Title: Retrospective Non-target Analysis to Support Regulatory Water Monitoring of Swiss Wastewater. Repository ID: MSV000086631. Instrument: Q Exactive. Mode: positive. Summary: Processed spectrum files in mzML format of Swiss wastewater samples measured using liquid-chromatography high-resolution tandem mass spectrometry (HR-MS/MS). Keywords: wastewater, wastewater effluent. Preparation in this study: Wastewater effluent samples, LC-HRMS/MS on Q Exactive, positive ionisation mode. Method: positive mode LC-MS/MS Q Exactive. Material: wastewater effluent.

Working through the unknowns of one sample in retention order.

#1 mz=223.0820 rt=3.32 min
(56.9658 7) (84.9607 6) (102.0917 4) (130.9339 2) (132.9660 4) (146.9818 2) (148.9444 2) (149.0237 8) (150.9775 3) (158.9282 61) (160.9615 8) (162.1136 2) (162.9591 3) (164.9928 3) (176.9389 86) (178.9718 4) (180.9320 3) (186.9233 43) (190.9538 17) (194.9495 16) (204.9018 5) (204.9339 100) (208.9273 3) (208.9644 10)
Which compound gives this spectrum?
Likely inorganic or metal-containing ion. Confidence 0.80.

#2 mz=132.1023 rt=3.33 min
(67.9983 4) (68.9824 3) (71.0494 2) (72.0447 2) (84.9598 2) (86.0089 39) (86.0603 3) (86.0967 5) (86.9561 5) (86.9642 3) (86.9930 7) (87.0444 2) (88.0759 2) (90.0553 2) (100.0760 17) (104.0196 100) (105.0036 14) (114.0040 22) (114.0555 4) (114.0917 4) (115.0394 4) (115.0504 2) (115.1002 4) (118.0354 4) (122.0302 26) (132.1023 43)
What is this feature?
Ion C6H14NO2+, likely [M+H]+ of C6H13NO2; structure open. Some main peaks are unassigned, so the spectrum may be mixed.

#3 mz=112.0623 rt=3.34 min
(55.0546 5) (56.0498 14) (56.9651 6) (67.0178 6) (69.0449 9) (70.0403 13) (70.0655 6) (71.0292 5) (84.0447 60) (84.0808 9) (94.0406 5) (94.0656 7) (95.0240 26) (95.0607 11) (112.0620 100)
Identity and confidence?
Composition C3H6N5+; not identified further.

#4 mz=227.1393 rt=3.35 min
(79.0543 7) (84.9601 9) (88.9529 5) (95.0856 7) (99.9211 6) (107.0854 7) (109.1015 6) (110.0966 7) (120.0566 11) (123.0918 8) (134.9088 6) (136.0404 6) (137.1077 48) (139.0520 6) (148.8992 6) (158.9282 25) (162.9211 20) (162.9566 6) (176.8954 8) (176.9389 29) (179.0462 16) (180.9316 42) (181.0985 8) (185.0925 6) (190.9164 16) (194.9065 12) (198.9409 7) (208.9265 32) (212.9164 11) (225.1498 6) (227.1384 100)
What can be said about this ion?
Mass differences fit C3H6 to 185.0925, C2H6O to 181.0985. By mass alone: 137.1077 C8H13N2+, 123.0918 C7H11N2+, 110.0966 C7H12N+, 109.1015 C8H13+, 95.0856 C7H11+, 79.0543 C6H7+.

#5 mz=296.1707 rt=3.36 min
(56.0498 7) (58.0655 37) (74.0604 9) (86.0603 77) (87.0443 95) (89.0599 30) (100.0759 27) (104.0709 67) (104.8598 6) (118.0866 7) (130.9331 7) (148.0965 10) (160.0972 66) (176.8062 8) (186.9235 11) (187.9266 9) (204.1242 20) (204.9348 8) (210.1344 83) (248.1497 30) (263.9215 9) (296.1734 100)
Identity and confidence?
Formula candidates: C12H26NO7+ 0.59. Assuming C12H26NO7+: fragments: 248.1497 C11H22NO5+, 210.1344 C8H20NO5+, 204.1242 C9H18NO4+, 160.0972 C7H14NO3+, 89.0599 C4H9O2+, 87.0443 C4H7O2+.

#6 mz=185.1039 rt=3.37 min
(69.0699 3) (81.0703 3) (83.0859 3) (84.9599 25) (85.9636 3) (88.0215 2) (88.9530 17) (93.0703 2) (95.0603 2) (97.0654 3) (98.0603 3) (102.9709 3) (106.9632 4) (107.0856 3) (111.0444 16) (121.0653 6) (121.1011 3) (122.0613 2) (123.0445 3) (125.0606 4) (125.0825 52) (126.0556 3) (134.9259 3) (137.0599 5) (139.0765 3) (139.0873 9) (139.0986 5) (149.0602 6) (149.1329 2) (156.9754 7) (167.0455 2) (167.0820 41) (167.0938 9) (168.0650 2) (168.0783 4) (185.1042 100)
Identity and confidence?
Ion formula probably C7H13N4O2+. This spectrum alone may not be enough to confirm it.

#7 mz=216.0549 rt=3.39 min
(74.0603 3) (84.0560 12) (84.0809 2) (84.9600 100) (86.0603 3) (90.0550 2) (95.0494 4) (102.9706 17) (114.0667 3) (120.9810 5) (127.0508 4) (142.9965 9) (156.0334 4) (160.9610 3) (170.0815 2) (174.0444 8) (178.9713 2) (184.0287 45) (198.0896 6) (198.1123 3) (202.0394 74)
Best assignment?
Likely calcium adduct ion: CaC7H14NO4+. Confidence 0.68.

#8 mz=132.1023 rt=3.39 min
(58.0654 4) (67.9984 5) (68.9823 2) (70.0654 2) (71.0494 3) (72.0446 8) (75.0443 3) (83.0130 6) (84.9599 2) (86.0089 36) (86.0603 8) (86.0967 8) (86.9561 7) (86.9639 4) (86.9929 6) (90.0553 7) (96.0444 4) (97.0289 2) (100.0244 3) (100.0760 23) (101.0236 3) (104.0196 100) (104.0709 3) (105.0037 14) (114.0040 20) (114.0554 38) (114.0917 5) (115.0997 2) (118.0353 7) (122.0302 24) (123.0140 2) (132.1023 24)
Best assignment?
Ion C6H14NO2+, likely [M+H]+ of C6H13NO2; structure open. Some main peaks are unassigned, so the spectrum may be mixed.

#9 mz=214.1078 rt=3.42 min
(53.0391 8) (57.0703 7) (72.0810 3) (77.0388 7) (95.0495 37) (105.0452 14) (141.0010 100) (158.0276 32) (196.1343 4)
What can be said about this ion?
Ion formula probably C10H16NO4+. This spectrum alone may not be enough to confirm it. Some main peaks are unassigned, so the spectrum may be mixed.

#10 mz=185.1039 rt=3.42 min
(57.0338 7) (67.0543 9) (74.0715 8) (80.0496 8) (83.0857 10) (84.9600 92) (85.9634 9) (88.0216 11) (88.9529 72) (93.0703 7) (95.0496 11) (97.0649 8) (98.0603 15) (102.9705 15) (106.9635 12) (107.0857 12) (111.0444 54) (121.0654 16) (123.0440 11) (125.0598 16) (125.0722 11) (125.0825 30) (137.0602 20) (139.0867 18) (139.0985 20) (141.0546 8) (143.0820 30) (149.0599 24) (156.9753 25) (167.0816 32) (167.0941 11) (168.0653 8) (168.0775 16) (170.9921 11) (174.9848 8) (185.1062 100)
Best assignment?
Mass differences fit NH3 to 168.0775, H2O to 167.0941, CH2O2 to 139.0985, C2H4O2 to 125.0825. By mass alone: 168.0775 C7H10N3O2+, 143.0820 C6H11N2O2+, 141.0546 C7H9O3+, 139.0985 C6H11N4+, 139.0867 C7H11N2O+, 125.0825 C5H9N4+, 125.0598 C7H9O2+, 111.0444 C6H7O2+, 107.0857 C8H11+, 98.0603 C5H8NO+, 93.0703 C7H9+, 83.0857 C6H11+, 80.0496 C5H6N+, 74.0715 C2H8N3+, 67.0543 C5H7+.

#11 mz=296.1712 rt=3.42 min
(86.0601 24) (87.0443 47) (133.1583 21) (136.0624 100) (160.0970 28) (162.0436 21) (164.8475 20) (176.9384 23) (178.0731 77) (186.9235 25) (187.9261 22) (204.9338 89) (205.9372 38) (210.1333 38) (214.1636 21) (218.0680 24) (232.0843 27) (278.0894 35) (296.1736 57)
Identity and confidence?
Composition C12H26NO7+; not identified further. A better scan would help confirm this.

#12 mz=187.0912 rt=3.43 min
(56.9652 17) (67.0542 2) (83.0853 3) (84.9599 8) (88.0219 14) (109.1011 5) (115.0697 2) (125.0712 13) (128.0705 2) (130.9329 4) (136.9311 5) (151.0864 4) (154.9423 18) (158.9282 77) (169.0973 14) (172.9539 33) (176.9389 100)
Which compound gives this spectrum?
By mass alone: 125.0712 C6H9N2O+, 109.1011 C8H13+.

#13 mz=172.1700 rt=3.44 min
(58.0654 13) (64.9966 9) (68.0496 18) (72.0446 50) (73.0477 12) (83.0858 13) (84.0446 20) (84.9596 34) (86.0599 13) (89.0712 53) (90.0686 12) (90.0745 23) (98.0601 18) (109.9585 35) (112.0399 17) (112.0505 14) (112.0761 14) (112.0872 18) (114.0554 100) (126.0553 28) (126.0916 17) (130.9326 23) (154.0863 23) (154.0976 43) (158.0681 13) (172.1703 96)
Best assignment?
Ion formula probably C10H22NO+.

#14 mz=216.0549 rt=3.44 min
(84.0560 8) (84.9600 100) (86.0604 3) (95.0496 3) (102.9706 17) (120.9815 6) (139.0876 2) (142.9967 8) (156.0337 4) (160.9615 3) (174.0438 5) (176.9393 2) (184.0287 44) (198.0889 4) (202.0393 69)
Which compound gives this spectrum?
Likely calcium adduct ion: CaC7H14NO4+. Confidence 0.68.

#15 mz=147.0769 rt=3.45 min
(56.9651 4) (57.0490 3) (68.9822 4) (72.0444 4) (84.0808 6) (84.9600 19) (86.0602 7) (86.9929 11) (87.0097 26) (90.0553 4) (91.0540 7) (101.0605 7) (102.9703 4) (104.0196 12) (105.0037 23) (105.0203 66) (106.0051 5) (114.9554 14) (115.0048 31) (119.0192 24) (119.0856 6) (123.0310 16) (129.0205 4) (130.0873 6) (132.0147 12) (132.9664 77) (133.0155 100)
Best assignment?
Composition C5H11N2O3+; not identified further. A better scan would help confirm this. Some main peaks are unassigned, so the spectrum may be mixed.

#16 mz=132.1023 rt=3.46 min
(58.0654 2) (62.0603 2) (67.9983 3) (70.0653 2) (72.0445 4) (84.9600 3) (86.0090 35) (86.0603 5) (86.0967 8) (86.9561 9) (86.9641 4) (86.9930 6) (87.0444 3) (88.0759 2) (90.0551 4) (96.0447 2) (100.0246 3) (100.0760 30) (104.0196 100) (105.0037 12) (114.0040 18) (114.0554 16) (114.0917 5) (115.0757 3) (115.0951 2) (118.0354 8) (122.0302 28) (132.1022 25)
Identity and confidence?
Ion C6H14NO2+, likely [M+H]+ of C6H13NO2; structure open. Some main peaks are unassigned, so the spectrum may be mixed.
